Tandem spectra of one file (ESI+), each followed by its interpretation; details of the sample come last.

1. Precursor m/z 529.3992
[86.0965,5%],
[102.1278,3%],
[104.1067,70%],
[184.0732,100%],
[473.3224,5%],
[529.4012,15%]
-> By mass alone: 104.1067 C5H14NO+, 86.0965 C5H12N+. Possible markers: 104.1067 (choline). Tentative formulas, best first: C32H53N2O4+ (score 0.26, explains 81%). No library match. Elutes at 1544 s.

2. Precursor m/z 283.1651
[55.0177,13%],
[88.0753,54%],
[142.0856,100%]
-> Best ion formula, uncertain: C14H23N2O4+. Estimated probability 0.74. Elutes at 1545 s.
Assigned peaks: 55.0177 C3H3O+; 88.0753 C4H10NO+; 142.0856 C7H12NO2+

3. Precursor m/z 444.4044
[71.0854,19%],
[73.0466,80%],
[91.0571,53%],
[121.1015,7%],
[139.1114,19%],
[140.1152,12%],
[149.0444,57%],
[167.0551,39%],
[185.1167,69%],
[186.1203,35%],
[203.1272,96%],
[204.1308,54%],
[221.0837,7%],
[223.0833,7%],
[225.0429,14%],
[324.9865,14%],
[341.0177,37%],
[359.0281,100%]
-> Ion C26H54NO4+, likely [M+NH4]+ of C26H50O4; structure open. Much of the strong signal is not assigned to this ion. Elutes at 1546 s.

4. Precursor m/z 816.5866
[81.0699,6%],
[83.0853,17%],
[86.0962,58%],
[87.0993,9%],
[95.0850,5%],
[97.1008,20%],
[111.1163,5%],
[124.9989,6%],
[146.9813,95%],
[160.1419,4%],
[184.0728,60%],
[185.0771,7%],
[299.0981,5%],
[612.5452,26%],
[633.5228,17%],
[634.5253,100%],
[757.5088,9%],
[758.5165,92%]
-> Ion formula C46H84NNaO7P+; adduct and structure open. Class: Glycerophospholipids. This scan alone may not settle the call. Estimated probability 0.92. Elutes at 1547 s.
Assigned peaks: 81.0699 C6H9+; 83.0853 C6H11+; 86.0962 C5H12N+; 95.0850 C7H11+; 97.1008 C7H13+; 111.1163 C8H15+; 146.9813 C2H5NaO4P+; 633.5228 C43H69O3+

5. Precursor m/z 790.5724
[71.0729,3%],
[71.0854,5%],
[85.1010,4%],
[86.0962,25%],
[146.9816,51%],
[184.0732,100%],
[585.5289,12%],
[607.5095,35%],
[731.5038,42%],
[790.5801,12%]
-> Best ion formula, uncertain: C44H82NNaO7P+. Class: Glycerophospholipids. Estimated probability 0.78. Elutes at 1548 s.
Assigned peaks: 71.0854 C5H11+; 85.1010 C6H13+; 86.0962 C5H12N+; 146.9816 C2H5NaO4P+

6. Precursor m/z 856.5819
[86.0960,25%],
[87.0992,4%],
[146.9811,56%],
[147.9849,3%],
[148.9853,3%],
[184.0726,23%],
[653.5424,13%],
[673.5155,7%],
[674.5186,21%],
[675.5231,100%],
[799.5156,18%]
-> Best ion formula, uncertain: C48H84NNaO8P+. Class: Glycerophospholipids. Estimated probability 0.74. Elutes at 1550 s.
Assigned peaks: 86.0960 C5H12N+; 146.9811 C2H5NaO4P+

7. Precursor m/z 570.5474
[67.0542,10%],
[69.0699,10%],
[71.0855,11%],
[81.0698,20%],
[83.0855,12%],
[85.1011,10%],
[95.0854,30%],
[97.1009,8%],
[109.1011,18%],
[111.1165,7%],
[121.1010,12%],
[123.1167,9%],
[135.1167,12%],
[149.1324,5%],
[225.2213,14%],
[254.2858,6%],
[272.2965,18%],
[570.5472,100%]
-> By mass alone: 149.1324 C11H17+, 135.1167 C10H15+, 123.1167 C9H15+, 121.1010 C9H13+, 111.1165 C8H15+, 109.1011 C8H13+, 97.1009 C7H13+, 95.0854 C7H11+, 85.1011 C6H13+, 83.0855 C6H11+, 81.0698 C6H9+, 71.0855 C5H11+, 69.0699 C5H9+, 67.0542 C5H7+. No formula scored well. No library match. Elutes at 1551 s.

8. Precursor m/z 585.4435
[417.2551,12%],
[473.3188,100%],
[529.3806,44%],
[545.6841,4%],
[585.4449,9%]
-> Ion formula C37H62O3P+; adduct and structure open. Elutes at 1551 s.

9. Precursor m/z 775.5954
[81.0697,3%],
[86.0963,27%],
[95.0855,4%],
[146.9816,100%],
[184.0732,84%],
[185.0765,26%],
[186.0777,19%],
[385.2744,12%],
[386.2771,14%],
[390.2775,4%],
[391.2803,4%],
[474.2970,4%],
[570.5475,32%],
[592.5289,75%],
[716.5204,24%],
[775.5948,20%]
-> Best ion formula, uncertain: C42H84N2O8P+. This scan alone may not settle the call. Estimated probability 0.74. Elutes at 1553 s.
Assigned peaks: 86.0963 C5H12N+; 95.0855 C7H11+; 184.0732 C5H15NO4P+; 390.2775 C27H36NO+; 474.2970 C24H45NO6P+; 592.5289 C37H70NO4+; 716.5204 C39H75NO8P+ loss of C3H9N; 775.5948 C42H84N2O8P+ (precursor)

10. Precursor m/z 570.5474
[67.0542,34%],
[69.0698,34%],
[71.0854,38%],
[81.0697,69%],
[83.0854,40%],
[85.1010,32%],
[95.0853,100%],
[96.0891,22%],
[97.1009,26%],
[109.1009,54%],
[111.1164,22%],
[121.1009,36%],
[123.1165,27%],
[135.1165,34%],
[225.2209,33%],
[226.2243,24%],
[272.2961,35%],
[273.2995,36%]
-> By mass alone: 135.1165 C10H15+, 123.1165 C9H15+, 121.1009 C9H13+, 111.1164 C8H15+, 109.1009 C8H13+, 97.1009 C7H13+, 95.0853 C7H11+, 85.1010 C6H13+, 83.0854 C6H11+, 81.0697 C6H9+, 71.0854 C5H11+, 69.0698 C5H9+, 67.0542 C5H7+. Tentative formulas, best first: C35H72NO4+ (score 0.18, explains 78%). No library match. Elutes at 1553 s.

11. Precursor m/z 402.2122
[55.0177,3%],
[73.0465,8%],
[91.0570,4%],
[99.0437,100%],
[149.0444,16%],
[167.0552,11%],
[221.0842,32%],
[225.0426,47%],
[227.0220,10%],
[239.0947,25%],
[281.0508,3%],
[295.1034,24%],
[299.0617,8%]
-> Reads as siloxane background ion. Estimated probability 0.95. Elutes at 1554 s.

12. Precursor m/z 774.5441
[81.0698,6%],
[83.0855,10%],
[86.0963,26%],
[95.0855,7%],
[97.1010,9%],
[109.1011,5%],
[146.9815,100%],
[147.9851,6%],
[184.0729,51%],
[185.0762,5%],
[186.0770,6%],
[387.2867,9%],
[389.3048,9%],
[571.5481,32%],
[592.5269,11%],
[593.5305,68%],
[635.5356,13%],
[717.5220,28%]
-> Best ion formula, uncertain: C45H77NO7P+. This scan alone may not settle the call. Elutes at 1559 s.

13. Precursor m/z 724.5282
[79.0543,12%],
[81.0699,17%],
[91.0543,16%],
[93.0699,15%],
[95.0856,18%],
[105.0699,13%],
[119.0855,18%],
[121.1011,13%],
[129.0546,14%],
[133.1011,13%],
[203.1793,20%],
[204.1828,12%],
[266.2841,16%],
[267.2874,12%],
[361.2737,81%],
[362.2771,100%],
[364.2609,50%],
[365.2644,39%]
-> Ion formula C41H75NO7P+; adduct and structure open. Class: Glycerophospholipids. Estimated probability 1.00. Elutes at 1561 s.
Assigned peaks: 79.0543 C6H7+; 81.0699 C6H9+; 91.0543 C7H7+; 93.0699 C7H9+; 95.0856 C7H11+; 105.0699 C8H9+; 119.0855 C9H11+; 121.1011 C9H13+; 129.0546 C6H9O3+; 133.1011 C10H13+; 203.1793 C15H23+; 266.2841 C18H36N+; 361.2737 C23H37O3+; 364.2609 C18H39NO4P+

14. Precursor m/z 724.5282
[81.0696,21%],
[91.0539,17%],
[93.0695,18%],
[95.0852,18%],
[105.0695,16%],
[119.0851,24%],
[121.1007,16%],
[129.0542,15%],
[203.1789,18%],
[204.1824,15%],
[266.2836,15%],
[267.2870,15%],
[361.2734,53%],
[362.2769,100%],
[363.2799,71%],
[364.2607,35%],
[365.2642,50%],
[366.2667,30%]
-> Ion formula C41H75NO7P+; adduct and structure open. Class: Glycerophospholipids. Estimated probability 0.99. Elutes at 1562 s.
Assigned peaks: 81.0696 C6H9+; 91.0539 C7H7+; 93.0695 C7H9+; 95.0852 C7H11+; 105.0695 C8H9+; 119.0851 C9H11+; 121.1007 C9H13+; 129.0542 C6H9O3+; 203.1789 C15H23+; 266.2836 C18H36N+; 361.2734 C23H37O3+; 364.2607 C18H39NO4P+

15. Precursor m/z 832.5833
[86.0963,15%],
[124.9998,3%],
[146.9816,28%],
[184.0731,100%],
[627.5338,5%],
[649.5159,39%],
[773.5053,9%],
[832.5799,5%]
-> Best ion formula, uncertain: C46H84NNaO8P+. Class: Glycerophospholipids. Estimated probability 0.61. Elutes at 1562 s.
Assigned peaks: 86.0963 C5H12N+; 146.9816 C2H5NaO4P+; 627.5338 C41H71O4+; 773.5053 C43H75NaO8P+ loss of C3H9N; 832.5799 C46H84NNaO8P+ (precursor)

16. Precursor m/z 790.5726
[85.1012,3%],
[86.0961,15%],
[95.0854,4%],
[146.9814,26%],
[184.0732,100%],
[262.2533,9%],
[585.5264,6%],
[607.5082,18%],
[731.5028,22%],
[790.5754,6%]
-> Best ion formula, uncertain: C44H82NNaO7P+. Class: Glycerophospholipids. Estimated probability 0.74. Elutes at 1563 s.
Assigned peaks: 86.0961 C5H12N+; 146.9814 C2H5NaO4P+; 607.5082 C41H67O3+; 790.5754 C44H82NNaO7P+ (precursor)

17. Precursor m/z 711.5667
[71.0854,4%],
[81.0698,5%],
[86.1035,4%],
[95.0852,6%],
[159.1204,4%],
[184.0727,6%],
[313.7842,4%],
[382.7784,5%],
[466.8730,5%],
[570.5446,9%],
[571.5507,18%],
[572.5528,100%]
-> By mass alone: 95.0852 C7H11+, 81.0698 C6H9+. Tentative formulas, best first: C44H75N2O5+ (score 0.18, explains 72%). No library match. Elutes at 1563 s.

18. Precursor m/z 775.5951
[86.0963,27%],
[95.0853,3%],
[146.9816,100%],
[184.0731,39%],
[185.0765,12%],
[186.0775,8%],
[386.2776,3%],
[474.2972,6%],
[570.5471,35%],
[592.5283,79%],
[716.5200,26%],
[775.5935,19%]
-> Best ion formula, uncertain: C42H84N2O8P+. This scan alone may not settle the call. Estimated probability 0.74. Elutes at 1567 s.
Assigned peaks: 86.0963 C5H12N+; 184.0731 C5H15NO4P+; 474.2972 C24H45NO6P+; 592.5283 C37H70NO4+; 716.5200 C39H75NO8P+ loss of C3H9N; 775.5935 C42H84N2O8P+ (precursor)

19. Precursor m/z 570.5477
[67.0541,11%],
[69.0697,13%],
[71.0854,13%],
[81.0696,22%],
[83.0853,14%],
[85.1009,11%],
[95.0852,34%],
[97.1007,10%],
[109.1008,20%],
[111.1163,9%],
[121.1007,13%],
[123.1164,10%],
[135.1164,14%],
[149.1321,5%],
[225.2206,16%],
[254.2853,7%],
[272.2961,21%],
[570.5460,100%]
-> By mass alone: 149.1321 C11H17+, 135.1164 C10H15+, 123.1164 C9H15+, 121.1007 C9H13+, 111.1163 C8H15+, 109.1008 C8H13+, 97.1007 C7H13+, 95.0852 C7H11+, 85.1009 C6H13+, 83.0853 C6H11+, 81.0696 C6H9+, 71.0854 C5H11+, 69.0697 C5H9+, 67.0541 C5H7+. No formula scored well. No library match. Elutes at 1567 s.

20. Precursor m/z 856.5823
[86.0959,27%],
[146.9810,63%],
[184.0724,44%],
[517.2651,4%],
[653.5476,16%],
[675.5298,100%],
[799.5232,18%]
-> Best ion formula, uncertain: C48H84NNaO8P+. Class: Glycerophospholipids. Estimated probability 0.74. Elutes at 1569 s.
Assigned peaks: 86.0959 C5H12N+; 146.9810 C2H5NaO4P+; 799.5232 C45H77NaO8P+ loss of C3H7N

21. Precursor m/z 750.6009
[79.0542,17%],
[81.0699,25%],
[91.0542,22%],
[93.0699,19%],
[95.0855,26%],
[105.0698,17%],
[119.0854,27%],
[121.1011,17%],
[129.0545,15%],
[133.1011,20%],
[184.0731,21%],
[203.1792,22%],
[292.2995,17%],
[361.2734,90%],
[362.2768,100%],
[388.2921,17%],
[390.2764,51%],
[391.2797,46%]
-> By mass alone: 133.1011 C10H13+, 129.0545 C6H9O3+, 121.1011 C9H13+, 119.0854 C9H11+, 105.0698 C8H9+, 95.0855 C7H11+, 93.0699 C7H9+, 91.0542 C7H7+, 81.0699 C6H9+, 79.0542 C6H7+. Possible markers: 91.0542 (benzyl or tropylium). No formula scored well. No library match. Elutes at 1569 s.

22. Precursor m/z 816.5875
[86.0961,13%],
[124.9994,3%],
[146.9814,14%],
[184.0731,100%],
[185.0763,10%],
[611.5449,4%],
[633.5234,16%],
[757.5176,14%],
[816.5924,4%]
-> Best ion formula, uncertain: C46H84NNaO7P+. Class: Glycerophospholipids. Estimated probability 0.57. Elutes at 1571 s.
Assigned peaks: 86.0961 C5H12N+; 146.9814 C2H5NaO4P+; 633.5234 C43H69O3+; 816.5924 C46H84NNaO7P+ (precursor)

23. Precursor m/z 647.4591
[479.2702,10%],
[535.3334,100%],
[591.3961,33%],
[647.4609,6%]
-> [M+H]+ of C42H63O3P; probably Irgafos 168, CC(C)(C)c1ccc(OP(Oc2ccc(C(C)(C)C)cc2C(C)(C)C)Oc2ccc(C(C)(C)C)cc2C(C)(C)C)c(C(C)(C)C)c1 or a near isomer. Class: Benzene and substituted derivatives. Estimated probability 0.72. Elutes at 1571 s.
Assigned peaks: 479.2702 C30H40O3P+; 535.3334 C34H48O3P+; 591.3961 C38H56O3P+ loss of C4H8; 647.4609 C42H64O3P+ (precursor)
Possible structures for C42H63O3P [M+H]+ (probability): Irgafos 168, CC(C)(C)c1ccc(OP(Oc2ccc(C(C)(C)C)cc2C(C)(C)C)Oc2ccc(C(C)(C)C)cc2C(C)(C)C)c(C(C)(C)C)c1 41%; none of these 59%

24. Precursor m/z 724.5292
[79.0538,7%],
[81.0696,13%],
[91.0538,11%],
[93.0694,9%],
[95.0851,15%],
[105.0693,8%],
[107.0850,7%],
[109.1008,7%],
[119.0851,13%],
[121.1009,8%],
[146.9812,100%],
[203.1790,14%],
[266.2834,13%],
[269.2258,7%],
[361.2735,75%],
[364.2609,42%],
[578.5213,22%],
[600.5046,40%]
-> Best ion formula, uncertain: C41H75NO7P+. This scan alone may not settle the call. Estimated probability 0.72. Elutes at 1575 s.
Assigned peaks: 79.0538 C6H7+; 81.0696 C6H9+; 91.0538 C7H7+; 93.0694 C7H9+; 95.0851 C7H11+; 105.0693 C8H9+; 107.0850 C8H11+; 109.1008 C8H13+; 119.0851 C9H11+; 121.1009 C9H13+; 203.1790 C15H23+; 266.2834 C18H36N+; 269.2258 C20H29+; 361.2735 C23H37O3+; 364.2609 C18H39NO4P+

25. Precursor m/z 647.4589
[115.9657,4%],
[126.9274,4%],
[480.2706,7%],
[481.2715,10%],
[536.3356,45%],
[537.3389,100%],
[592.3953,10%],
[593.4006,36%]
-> Best ion formula, uncertain: C42H64O3P+. This scan alone may not settle the call. Much of the strong signal is not assigned to this ion. Elutes at 1576 s.

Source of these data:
Organism: Homo sapiens
Instrument: Orbitrap Eclipse
Sample: material: plasma (NIST SRM 1950 reference material)
Title: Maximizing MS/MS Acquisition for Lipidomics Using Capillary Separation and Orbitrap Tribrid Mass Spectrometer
Keywords: lipidomics, nanoLC, tribrid instrument
